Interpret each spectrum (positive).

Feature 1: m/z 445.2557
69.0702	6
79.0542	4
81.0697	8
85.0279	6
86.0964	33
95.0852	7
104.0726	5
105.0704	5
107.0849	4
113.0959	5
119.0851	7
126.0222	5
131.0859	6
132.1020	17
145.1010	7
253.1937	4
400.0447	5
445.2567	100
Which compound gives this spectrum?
Fragments with one fitting formula: 145.1010 C11H13+, 132.1020 C6H14NO2+, 131.0859 C10H11+, 119.0851 C9H11+, 113.0959 C7H13O+, 107.0849 C8H11+, 105.0704 C8H9+, 95.0852 C7H11+, 86.0964 C5H12N+, 85.0279 C4H5O2+, 81.0697 C6H9+, 79.0542 C6H7+, 69.0702 C5H9+. Formula: undetermined. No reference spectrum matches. Eluted at 4.4 min.

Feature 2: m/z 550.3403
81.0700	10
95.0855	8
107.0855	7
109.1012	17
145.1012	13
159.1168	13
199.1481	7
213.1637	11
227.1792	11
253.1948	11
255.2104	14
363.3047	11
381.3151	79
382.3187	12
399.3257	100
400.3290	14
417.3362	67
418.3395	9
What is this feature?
C27H52NO8S+; most likely C27H48O8S as [M+NH4]+. No structure assigned. Eluted at 4.4 min.

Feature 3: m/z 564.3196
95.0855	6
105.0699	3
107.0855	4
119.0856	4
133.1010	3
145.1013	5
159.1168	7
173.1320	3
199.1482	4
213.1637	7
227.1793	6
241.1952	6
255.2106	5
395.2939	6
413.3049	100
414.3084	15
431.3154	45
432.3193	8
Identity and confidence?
C27H50NO9S+; most likely C27H46O9S as [M+NH4]+. No structure assigned. Eluted at 4.5 min.

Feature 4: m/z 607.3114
148.0756	22 (C9H10NO+)
166.0862	100 (C9H12NO2+)
167.0898	4
180.1019	6 (C10H14NO2+)
273.1593	6 (C16H21N2O2+)
291.1697	21 (C16H23N2O3+)
Which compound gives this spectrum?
Best ion formula, uncertain: C33H43N4O7+. Class: Tetrapyrroles and derivatives. Eluted at 4.5 min.

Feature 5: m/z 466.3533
81.0699	18 (C6H9+)
95.0856	18 (C7H11+)
107.0856	16 (C8H11+)
121.1010	16 (C9H13+)
126.0219	66
128.0177	21
133.1012	17 (C10H13+)
135.1167	15 (C10H15+)
147.1168	15 (C11H15+)
159.1167	21 (C12H15+)
161.1327	15 (C12H17+)
201.1637	25 (C15H21+)
202.1671	21
215.1797	24 (C16H23+)
216.1829	17
413.3050	100 (C27H41O3+)
414.3079	16
431.3154	30 (C27H43O4+)
Identity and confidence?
Best ion formula, uncertain: C27H48NO5+. Class: Steroids and steroid derivatives. Eluted at 4.5 min.

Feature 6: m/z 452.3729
81.0699	20 (C6H9+)
93.0700	11 (C7H9+)
95.0856	19 (C7H11+)
107.0854	16 (C8H11+)
109.1012	27 (C8H13+)
119.0857	12 (C9H11+)
121.1012	15 (C9H13+)
123.0551	22
133.1012	15 (C10H13+)
135.1166	13 (C10H15+)
145.1013	18 (C11H13+)
159.1172	18 (C12H15+)
213.1637	11 (C16H21+)
253.1947	14
255.2112	16
381.3151	100 (C27H41O+)
399.3262	44 (C27H43O2+)
417.3352	12 (C27H45O3+)
Identity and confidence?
C27H50NO4+; most likely C27H46O4 as [M+NH4]+. No structure assigned. Eluted at 4.5 min.
Structure candidates for C27H46O4 [M+NH4]+, most likely first: 0.12 3alpha,7alpha,12alpha-trihydroxy-5beta-cholestan-26-al, CC(C=O)CCCC(C)C1CCC2C3C(O)CC4CC(O)CCC4(C)C3CC(O)C12C; 0.04 5-Cholestene-3beta,7alpha,12alpha,25-tetrol, CC(CCCC(C)(C)O)C1CCC2C3C(O)C=C4CC(O)CCC4(C)C3CC(O)C12C; 0.03 CC(CCC(O)C(C)(C)O)C1CCC2C3C(O)CC4CC(=O)CCC4(C)C3CCC12C; 0.81 something else

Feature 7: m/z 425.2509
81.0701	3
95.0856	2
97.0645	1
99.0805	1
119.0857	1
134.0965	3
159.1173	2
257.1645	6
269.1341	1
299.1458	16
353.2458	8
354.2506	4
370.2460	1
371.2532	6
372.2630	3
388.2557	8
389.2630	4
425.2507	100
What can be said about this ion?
The ion is C21H38NaO7+. This ion alone may not settle the call. Eluted at 4.5 min.

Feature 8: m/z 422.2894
81.0700	7 (C6H9+)
95.0853	7 (C7H11+)
109.1011	8 (C8H13+)
119.0850	6 (C9H11+)
159.1162	7 (C12H15+)
209.1322	6 (C16H17+)
227.1430	6 (C16H19O+)
229.1424	8 (C12H21O4+)
315.2092	8
323.2369	7 (C23H31O+)
333.2207	21 (C24H29O+)
351.2313	45 (C24H31O2+)
369.2423	55 (C24H33O3+)
370.2464	8
387.2530	100 (C24H35O4+)
388.2564	10
405.2634	33 (C24H37O5+)
406.2657	6
What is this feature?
Tentatively 3a-7,12-diketo-cholanic-acid, CC(CCC(=O)O)C1CCC2C3C(=O)CC4CC(O)CCC4(C)C3CC(=O)C12C or a related isomer (C24H36O5, [M+NH4]+). Eluted at 4.5 min.
Structure candidates for C24H36O5 [M+NH4]+, most likely first: 0.30 3a-7,12-diketo-cholanic-acid, CC(CCC(=O)O)C1CCC2C3C(=O)CC4CC(O)CCC4(C)C3CC(=O)C12C; 0.05 3alpha-Hydroxy-1,7-dioxo-5beta-cholan-24-oic Acid, CC(CCC(=O)O)C1CCC2C3C(=O)CC4CC(O)CC(=O)C4(C)C3CCC12C; 0.03 CC(CCC(=O)O)C1CCC2C3CC(=O)C4CC(=O)CCC4(C)C3CC(O)C12C; 0.62 something else

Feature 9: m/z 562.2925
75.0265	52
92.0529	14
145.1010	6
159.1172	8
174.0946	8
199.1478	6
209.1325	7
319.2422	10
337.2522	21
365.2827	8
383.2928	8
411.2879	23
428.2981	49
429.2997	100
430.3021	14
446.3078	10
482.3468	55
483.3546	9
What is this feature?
Fragments with one fitting formula: 159.1172 C12H15+, 145.1010 C11H13+. Formula: undetermined. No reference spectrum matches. Eluted at 4.5 min.

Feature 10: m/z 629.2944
147.0657	4
171.0650	4
188.0686	5 (C9H11NNaO2+)
202.0838	6 (C10H13NNaO2+)
295.1413	10 (C16H20N2NaO2+)
313.1515	100
314.1549	8
327.1319	3
339.1311	4
381.1422	29 (C19H22N2NaO5+)
382.1478	9
629.2952	20 (precursor)
Which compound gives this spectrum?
C33H42N4NaO7+; most likely C33H42N4O7 as [M+Na]+. No structure assigned. Class: Tetrapyrroles and derivatives. Eluted at 4.5 min.

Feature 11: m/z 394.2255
67.0545	78 (C5H7+)
69.0701	36 (C5H9+)
81.0700	97 (C6H9+)
93.0698	47 (C7H9+)
95.0855	80 (C7H11+)
107.0855	29 (C8H11+)
109.1012	81 (C8H13+)
119.0855	35 (C9H11+)
121.1011	44 (C9H13+)
135.1168	31 (C10H15+)
147.1168	28 (C11H15+)
159.1169	31 (C12H15+)
161.1335	26
173.1172	45 (C9H17O3+)
277.2157	60
279.2315	33
357.2700	100
359.1887	67 (C18H31O5S+)
Annotation?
C18H36NO6S+; most likely C18H32O6S as [M+NH4]+. No structure assigned. Eluted at 4.5 min.

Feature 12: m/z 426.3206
81.0699	10 (C6H9+)
95.0855	6 (C7H11+)
107.0856	7 (C8H11+)
109.1012	7 (C8H13+)
133.1012	6 (C10H13+)
135.1167	6 (C10H15+)
145.1012	8 (C11H13+)
147.1169	9 (C11H15+)
159.1168	23 (C12H15+)
161.1325	13 (C12H17+)
173.1324	8 (C13H17+)
199.1480	6 (C15H19+)
213.1637	10 (C16H21+)
319.2419	6
337.2522	14 (C24H33O+)
355.2631	100 (C24H35O2+)
356.2667	14
373.2735	28 (C24H37O3+)
What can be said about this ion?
[M+NH4]+ of C24H40O5, probably Muricholic acid, CC(CCC(=O)O)C1CCC2C3C(O)C(O)C4CC(O)CCC4(C)C3CCC12C. Class: Steroids and steroid derivatives. Eluted at 4.5 min.
Structure candidates for C24H40O5 [M+NH4]+, most likely first: 0.73 Muricholic acid, CC(CCC(=O)O)C1CCC2C3C(O)C(O)C4CC(O)CCC4(C)C3CCC12C; 0.05 CC(CCC(=O)O)C1CCC2C3C(O)CC4CC(O)CCC4(C)C3C(O)CC12C; 0.22 something else

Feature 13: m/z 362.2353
67.0545	63 (C5H7+)
69.0701	92 (C5H9+)
81.0699	59 (C6H9+)
83.0856	41 (C6H11+)
93.0698	66 (C7H9+)
95.0852	55 (C7H11+)
97.1011	49 (C7H13+)
107.0852	55 (C8H11+)
109.1011	48 (C8H13+)
119.0855	41 (C9H11+)
121.1014	46 (C9H13+)
125.0961	53 (C8H13O+)
249.1846	93 (C16H25O2+)
285.2080	45
291.1959	54
301.1537	100
302.1570	48
345.2078	67
Which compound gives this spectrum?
Best ion formula, uncertain: C18H36NO4S+. A better scan would help confirm this. Eluted at 4.6 min.

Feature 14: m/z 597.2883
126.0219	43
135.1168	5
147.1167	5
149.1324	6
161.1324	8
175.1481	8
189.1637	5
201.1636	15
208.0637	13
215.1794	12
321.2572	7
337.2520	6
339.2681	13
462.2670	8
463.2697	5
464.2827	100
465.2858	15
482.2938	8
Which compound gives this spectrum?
The ion is C26H49N2O9S2+. Eluted at 4.6 min.

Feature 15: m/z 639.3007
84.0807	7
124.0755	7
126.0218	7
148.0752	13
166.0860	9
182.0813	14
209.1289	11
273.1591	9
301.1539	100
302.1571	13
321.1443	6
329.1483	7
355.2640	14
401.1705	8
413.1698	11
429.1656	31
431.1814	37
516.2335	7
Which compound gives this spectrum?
Fragments with one fitting formula: 124.0755 C7H10NO+, 84.0807 C5H10N+. Formula: undetermined. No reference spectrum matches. Eluted at 4.6 min.

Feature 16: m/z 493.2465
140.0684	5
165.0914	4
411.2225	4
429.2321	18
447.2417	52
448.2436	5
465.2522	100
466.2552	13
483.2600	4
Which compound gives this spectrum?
Precursor loses CO to 465.2522, CH2O2 to 447.2417, CH2O2 + H2O to 429.2321. Candidate ion formulas, none certain: C24H37N4O5S+ (score 0.16, explains 72%). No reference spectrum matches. Eluted at 4.6 min.

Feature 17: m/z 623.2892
148.0756	100 (C9H10NO+)
164.0530	22 (C9H10NS+)
165.0605	13 (C9H11NS+•)
166.0323	6 (C8H8NOS+)
166.0689	9 (C9H12NS+)
166.0865	53 (C9H12NO2+)
180.0480	9 (C9H10NOS+)
208.0426	18 (C10H10NO2S+)
231.1498	6 (C14H19N2O+)
273.1594	47 (C16H21N2O2+)
289.1361	38 (C16H21N2OS+)
291.1697	31 (C16H23N2O3+)
301.1000	43
333.1263	17
374.1294	27 (C19H22N2O4S+•)
375.1364	10 (C19H23N2O4S+)
498.2060	28 (C26H32N3O5S+)
499.2115	6
Annotation?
Best ion formula, uncertain: C33H43N4O6S+. Eluted at 4.6 min.

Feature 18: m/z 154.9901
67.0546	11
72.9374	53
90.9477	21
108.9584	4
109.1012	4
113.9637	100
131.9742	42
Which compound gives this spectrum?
Reads as inorganic or metal-containing ion. Eluted at 4.7 min.

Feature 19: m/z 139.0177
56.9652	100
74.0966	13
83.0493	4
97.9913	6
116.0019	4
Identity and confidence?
Reads as inorganic or metal-containing ion. Eluted at 4.7 min.

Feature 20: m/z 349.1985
67.0545	4 (C5H7+)
81.0698	4 (C6H9+)
93.0697	2 (C7H9+)
107.0854	2 (C8H11+)
109.1011	5 (C8H13+)
125.0958	3 (C8H13O+)
149.1328	2 (C11H17+)
155.1066	5 (C9H15O2+)
159.1170	2 (C12H15+)
173.1172	15 (C9H17O3+)
174.1208	3
189.1122	2 (C9H17O4+)
195.1382	3 (C12H19O2+)
221.1154	2 (C11H18NaO3+)
251.1251	5 (C12H20NaO4+)
277.2160	3
331.1882	2 (C18H28NaO4+)
349.1985	100 (precursor)
Best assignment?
Best ion formula, uncertain: C18H30NaO5+. The call may need more than this one scan. Eluted at 4.7 min.

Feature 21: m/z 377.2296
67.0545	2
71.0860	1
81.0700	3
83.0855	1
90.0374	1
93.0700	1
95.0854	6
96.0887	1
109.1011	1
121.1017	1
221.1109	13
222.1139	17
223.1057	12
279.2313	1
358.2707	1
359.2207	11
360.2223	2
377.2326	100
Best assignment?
Fragments with one fitting formula: 121.1017 C9H13+, 109.1011 C8H13+, 95.0854 C7H11+, 93.0700 C7H9+, 83.0855 C6H11+, 81.0700 C6H9+, 71.0860 C5H11+, 67.0545 C5H7+. Formula: undetermined. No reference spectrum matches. Eluted at 4.7 min.

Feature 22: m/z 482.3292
75.0265	100 (C3H7S+)
81.0701	7 (C6H9+)
92.0528	27 (C3H10NS+)
95.0853	8 (C7H11+)
107.0855	8 (C8H11+)
126.0219	39 (C2H8NO3S+)
135.1166	8 (C10H15+)
140.0681	8
147.1170	10 (C11H15+)
161.1324	12 (C12H17+)
201.1635	11 (C15H21+)
208.0632	9 (C7H14NO4S+)
215.1794	11 (C16H23+)
337.2522	9 (C24H33O+)
339.2685	12 (C24H35O+)
428.2982	8 (C27H42NOS+)
446.3085	10 (C27H44NO2S+)
464.2766	23
Identity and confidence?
Tentatively CSCCNC(=O)CCC(C)C1CCC2C3C(O)C(O)C4CC(O)CCC4(C)C3CCC12C (C27H47NO4S, [M+H]+). Class: Steroids and steroid derivatives. Eluted at 4.7 min.
Structure candidates for C27H47NO4S [M+H]+, most likely first: 0.51 CSCCNC(=O)CCC(C)C1CCC2C3C(O)C(O)C4CC(O)CCC4(C)C3CCC12C; 0.17 CSCCNC(=O)CCC(C)C1CCC2C3C(O)CC4CC(O)CCC4(C)C3CC(O)C12C; 0.32 something else

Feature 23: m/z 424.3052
101.0595	4
107.0855	3
145.1013	3
159.1169	4 (C12H15+)
245.1533	4
335.2363	7 (C24H31O+)
353.2476	42 (C24H33O2+)
354.2507	5
371.2581	100 (C24H35O3+)
372.2614	15
389.2684	13 (C24H37O4+)
What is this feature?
[M+NH4]+ of C24H38O5; probably 3-alpha-7-beta-12-keto, CC(CCC(=O)O)C1CCC2C3C(O)CC4CC(O)CCC4(C)C3CC(=O)C12C or a near isomer. Class: Steroids and steroid derivatives. Eluted at 4.8 min.
Structure candidates for C24H38O5 [M+NH4]+, most likely first: 0.29 3-alpha-7-beta-12-keto, CC(CCC(=O)O)C1CCC2C3C(O)CC4CC(O)CCC4(C)C3CC(=O)C12C; 0.05 CC(CCC(=O)O)C1CCC2C3C(=O)C(O)C4CC(O)CCC4(C)C3CCC12C; 0.04 3alpha,12beta-Dihydroxy-11-oxo-5beta-cholan-24-oic Acid, CC(CCC(=O)O)C1CCC2C3CCC4CC(O)CCC4(C)C3C(=O)C(O)C12C; 0.03 CC(CCC(=O)O)C1CCC2C3OC(=O)CC4CC(O)CCC4(C)C3CCC12C; 0.03 CC(CCC(=O)O)C1CC(=O)C2C3CCC4CC(O)CCC4(C)C3CC(O)C12C; 0.56 something else

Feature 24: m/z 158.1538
55.0547	3 (C4H7+)
55.9349	6
57.0703	12 (C4H9+)
69.0702	5 (C5H9+)
73.0287	7
83.0493	4 (C5H7O+)
87.0441	5
93.0697	3
97.0076	5
97.1011	3 (C7H13+)
102.0913	39 (C5H12NO+)
106.9919	5
125.0025	12
128.9506	6
135.9455	3
139.1118	3
146.9613	3
158.1540	100 (precursor)
Identity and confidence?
C9H20NO+; most likely C9H19NO as [M+H]+. No structure assigned. Eluted at 4.8 min.
Structure candidates for C9H19NO [M+H]+, most likely first: 0.06 3-methyl-N-(2-methylpropyl)butanamide, CC(C)CNC(=O)CC(C)C; 0.06 N-(2-methylpropyl)pentanamide, CCCCC(=O)NCC(C)C; 0.05 N,N-dibutylformamide, CCCCN(C=O)CCCC; 0.83 something else

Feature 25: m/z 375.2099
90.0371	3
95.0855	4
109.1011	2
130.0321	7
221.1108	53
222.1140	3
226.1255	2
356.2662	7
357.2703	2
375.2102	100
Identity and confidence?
Candidate ion formulas, none certain: C21H31N2O2S+ (score 0.69, explains 80%). Top candidate: [M+H]+ of C21H30N2O2S. Assuming C21H31N2O2S+: peaks explained: 221.1108 C12H17N2S+, 130.0321 C5H8NOS+, 95.0855 C7H11+, 90.0371 C3H8NS+. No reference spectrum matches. Eluted at 4.8 min.

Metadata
Sample origin: Mus musculus
MS platform: Q Exactive
Preparation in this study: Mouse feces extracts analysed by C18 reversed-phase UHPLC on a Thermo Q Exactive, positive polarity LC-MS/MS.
Run details: material: feces; medium: high-fat diet
Title: SEED - Fpr1
Tags: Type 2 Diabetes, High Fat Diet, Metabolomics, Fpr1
